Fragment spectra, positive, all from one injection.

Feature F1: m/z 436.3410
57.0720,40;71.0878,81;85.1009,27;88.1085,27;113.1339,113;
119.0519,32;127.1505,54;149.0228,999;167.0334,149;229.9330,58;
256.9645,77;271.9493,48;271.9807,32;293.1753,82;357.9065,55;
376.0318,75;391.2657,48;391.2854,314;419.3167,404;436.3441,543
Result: [M+NH4]+ of C26H42O4; probably Diisononyl phthalate, CC(C)CCCCCCOC(=O)c1ccccc1C(=O)OCCCCCCC(C)C or a near isomer. Estimated probability 0.79. RT = 475 s.
Chance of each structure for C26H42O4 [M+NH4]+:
- Diisononyl phthalate, CC(C)CCCCCCOC(=O)c1ccccc1C(=O)OCCCCCCC(C)C 0.37
- Bis(3,5,5-trimethylhexyl) phthalate, CC(CCOC(=O)c1ccccc1C(=O)OCCC(C)CC(C)(C)C)CC(C)(C)C 0.06
- Dinonyl phthalate, CCCCCCCCCOC(=O)c1ccccc1C(=O)OCCCCCCCCC 0.03
- something else 0.54
Peak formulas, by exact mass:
- 436.3441: precursor
- 419.3167: C26H43O4+ (NH3 lost)
- 391.2854: C24H39O4+ (C2H7N lost)
- 293.1753: C17H25O4+ (C9H21N lost)
- 167.0334: C8H7O4+
- 149.0228: C8H5O3+
- 113.1339: C8H17+

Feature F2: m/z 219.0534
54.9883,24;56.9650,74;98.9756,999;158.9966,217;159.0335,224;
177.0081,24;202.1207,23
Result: Reads as metal adduct ion. Estimated probability 0.60. RT = 482 s

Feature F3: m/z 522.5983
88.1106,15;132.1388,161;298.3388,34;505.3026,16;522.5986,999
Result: Best ion formula, uncertain: C36H76N+. RT = 488 s

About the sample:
Material: lipid standards
Run type: standard
Method: positive mode
Data set: Metabolomics Workbench ST000669 - GNPS - Characterization of Retinal Exudates in Coats Disease - lipid profile
